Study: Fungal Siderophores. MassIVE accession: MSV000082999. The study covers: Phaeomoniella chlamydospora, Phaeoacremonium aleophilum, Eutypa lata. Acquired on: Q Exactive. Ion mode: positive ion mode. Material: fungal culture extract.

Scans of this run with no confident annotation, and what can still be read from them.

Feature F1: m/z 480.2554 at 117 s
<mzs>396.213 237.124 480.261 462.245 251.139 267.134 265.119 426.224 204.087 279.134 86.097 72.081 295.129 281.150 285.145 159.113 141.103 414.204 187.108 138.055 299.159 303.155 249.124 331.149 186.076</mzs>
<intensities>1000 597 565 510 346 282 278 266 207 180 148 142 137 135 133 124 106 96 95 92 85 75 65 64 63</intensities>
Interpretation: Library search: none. Candidate ion formulas, none certain: C20H38N3O10+ (score 0.21, explains 96%). Neutral losses: H2O to 462.245, 3 H2O to 426.224. Small ions: 86.097 C5H12N+, 72.081 C4H10N+.

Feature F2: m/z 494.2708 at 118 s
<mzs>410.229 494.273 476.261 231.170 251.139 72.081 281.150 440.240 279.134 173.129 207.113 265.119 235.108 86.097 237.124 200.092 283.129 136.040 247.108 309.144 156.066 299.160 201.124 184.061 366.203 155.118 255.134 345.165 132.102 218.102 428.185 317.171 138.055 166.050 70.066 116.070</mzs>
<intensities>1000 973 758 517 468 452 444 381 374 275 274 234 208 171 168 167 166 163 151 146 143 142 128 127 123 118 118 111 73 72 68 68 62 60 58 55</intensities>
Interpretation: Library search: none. Candidate ion formulas, none certain: C24H41NNaO8+ (score 0.47, explains 100%); C21H40N3O10+ (score 0.09, explains 100%). Neutral losses: H2O to 476.261, 3 H2O to 440.240. Small ions: 116.070 C5H10NO2+, 86.097 C5H12N+, 72.081 C4H10N+, 70.066 C4H8N+. Often a marker: 86.097 (leucine or isoleucine immonium); isomers are possible.

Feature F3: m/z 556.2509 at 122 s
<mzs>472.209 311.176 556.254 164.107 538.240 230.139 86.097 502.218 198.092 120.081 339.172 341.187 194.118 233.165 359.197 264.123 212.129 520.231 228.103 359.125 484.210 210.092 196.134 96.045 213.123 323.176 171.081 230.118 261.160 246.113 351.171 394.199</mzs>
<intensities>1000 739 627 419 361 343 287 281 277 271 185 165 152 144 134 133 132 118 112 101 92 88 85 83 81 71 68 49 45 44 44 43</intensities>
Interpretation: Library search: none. Candidate ion formulas, none certain: C30H39NO7P+ (score 0.67, explains 100%); C28H39NNaO9+ (score 0.19, explains 96%). If right, neutral C30H38NO7P, [M+H]+. Under C30H39NO7P+: main product ions: 538.240 C30H37NO6P+, 359.197 C18H32O5P+, 351.171 C19H28O4P+, 341.187 C18H30O4P+, 323.176 C18H28O3P+, 311.176 C17H28O3P+, 264.123 C14H18NO4+, 261.160 C13H26O3P+, 230.139 C11H20NO4+, 230.118 C14H16NO2+, 228.103 C14H14NO2+, 213.123 C8H22O4P+, 212.129 C11H18NO3+, 210.092 C14H12NO+, 198.092 C13H12NO+, 196.134 C11H18NO2+, 194.118 C11H16NO2+, 171.081 C12H11O+, 164.107 C10H14NO+, 120.081 C8H10N+, 96.045 C5H6NO+, 86.097 C5H12N+. Neutral losses: H2O to 538.240, 2 H2O to 520.231, 3 H2O to 502.218.

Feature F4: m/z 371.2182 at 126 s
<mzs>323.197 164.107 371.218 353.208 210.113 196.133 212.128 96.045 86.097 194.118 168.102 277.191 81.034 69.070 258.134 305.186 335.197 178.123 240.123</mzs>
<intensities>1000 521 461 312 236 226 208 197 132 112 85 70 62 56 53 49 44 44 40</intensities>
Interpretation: Ion formula probably C18H31N2O6+.
Fragment ions: 371.218 = precursor; 353.208 = C18H29N2O5+ loss of H2O; 335.197 = C18H27N2O4+ loss of 2 H2O; 323.197 = C17H27N2O4+ loss of CH4O2; 305.186 = C17H25N2O3+ loss of CH6O3; 277.191 = C16H25N2O2+ loss of C2H6O4; 258.134 = C12H20NO5+; 240.123 = C12H18NO4+; 212.128 = C11H18NO3+; 210.113 = C11H16NO3+; 196.133 = C11H18NO2+; 194.118 = C11H16NO2+; 178.123 = C11H16NO+; 168.102 = C9H14NO2+; 164.107 = C10H14NO+; 96.045 = C5H6NO+; 86.097 = C5H12N+; 81.034 = C5H5O+; 69.070 = C5H9+

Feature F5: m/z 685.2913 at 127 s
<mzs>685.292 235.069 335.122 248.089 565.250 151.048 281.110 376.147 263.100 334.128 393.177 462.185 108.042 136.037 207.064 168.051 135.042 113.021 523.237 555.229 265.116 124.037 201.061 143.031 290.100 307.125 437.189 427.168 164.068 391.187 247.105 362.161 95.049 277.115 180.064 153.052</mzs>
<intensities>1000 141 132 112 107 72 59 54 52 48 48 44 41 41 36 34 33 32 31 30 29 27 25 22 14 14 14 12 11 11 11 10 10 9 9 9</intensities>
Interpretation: C28H46N4NaO14+; most likely C28H46N4O14 as [M+Na]+. No structure assigned. Another ion of the same compound would help confirm this.
Fragment ions: 685.292 = precursor; 180.064 = C7H11NNaO3+; 168.051 = C4H10NO6+; 136.037 = C5H7NNaO2+; 135.042 = C6H8NaO2+; 124.037 = C4H7NNaO2+; 113.021 = C3H6NaO3+; 108.042 = C4H7NNaO+; 95.049 = C6H7O+

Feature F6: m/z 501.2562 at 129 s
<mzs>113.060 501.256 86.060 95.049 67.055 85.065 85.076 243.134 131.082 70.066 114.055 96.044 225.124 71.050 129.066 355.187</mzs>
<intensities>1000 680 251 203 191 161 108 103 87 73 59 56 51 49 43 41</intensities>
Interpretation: Ion formula probably C22H37N4O9+.
Fragment ions: 501.256 = precursor; 355.187 = C17H27N2O6+; 243.134 = C11H19N2O4+; 225.124 = C11H17N2O3+; 131.082 = C5H11N2O2+; 129.066 = C5H9N2O2+; 114.055 = C5H8NO2+; 113.060 = C6H9O2+; 96.044 = C5H6NO+; 95.049 = C6H7O+; 86.060 = C4H8NO+; 85.076 = C4H9N2+; 85.065 = C5H9O+; 71.050 = C4H7O+; 70.066 = C4H8N+; 67.055 = C5H7+

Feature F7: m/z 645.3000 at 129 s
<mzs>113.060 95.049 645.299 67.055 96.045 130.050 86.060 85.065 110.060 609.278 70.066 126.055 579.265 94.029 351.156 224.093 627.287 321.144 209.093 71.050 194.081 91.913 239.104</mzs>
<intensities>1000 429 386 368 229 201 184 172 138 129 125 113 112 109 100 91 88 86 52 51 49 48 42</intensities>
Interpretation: Ion formula probably C28H45N4O13+.
Fragment ions: 645.299 = precursor; 627.287 = C28H43N4O12+ loss of H2O; 609.278 = C28H41N4O11+ loss of 2 H2O; 579.265 = C27H39N4O10+ loss of CH6O3; 351.156 = C17H23N2O6+; 321.144 = C16H21N2O5+; 239.104 = C11H15N2O4+; 224.093 = C11H14NO4+; 209.093 = C10H13N2O3+; 194.081 = C10H12NO3+; 130.050 = C5H8NO3+; 126.055 = C6H8NO2+; 113.060 = C6H9O2+; 110.060 = C6H8NO+; 96.045 = C5H6NO+; 95.049 = C6H7O+; 94.029 = C5H4NO+; 86.060 = C4H8NO+; 85.065 = C5H9O+; 71.050 = C4H7O+; 70.066 = C4H8N+; 67.055 = C5H7+

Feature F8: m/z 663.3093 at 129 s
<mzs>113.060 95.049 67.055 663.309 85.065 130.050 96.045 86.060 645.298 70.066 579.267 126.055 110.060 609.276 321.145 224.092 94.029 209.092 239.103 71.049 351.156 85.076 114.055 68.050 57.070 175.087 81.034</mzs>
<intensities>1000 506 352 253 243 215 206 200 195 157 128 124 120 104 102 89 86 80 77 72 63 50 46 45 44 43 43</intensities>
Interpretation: C28H47N4O14+; most likely C28H46N4O14 as [M+H]+. No structure assigned.
Fragment ions: 663.309 = precursor; 645.298 = C28H45N4O13+ loss of H2O; 609.276 = C28H41N4O11+ loss of 3 H2O; 321.145 = C16H21N2O5+; 239.103 = C11H15N2O4+; 224.092 = C11H14NO4+; 209.092 = C10H13N2O3+; 175.087 = C10H11N2O+; 130.050 = C5H8NO3+; 126.055 = C6H8NO2+; 114.055 = C5H8NO2+; 113.060 = C6H9O2+; 110.060 = C6H8NO+; 96.045 = C5H6NO+; 95.049 = C6H7O+; 94.029 = C5H4NO+; 86.060 = C4H8NO+; 85.076 = C4H9N2+; 85.065 = C5H9O+; 81.034 = C5H5O+; 71.049 = C4H7O+; 70.066 = C4H8N+; 68.050 = C4H6N+; 67.055 = C5H7+; 57.070 = C4H9+
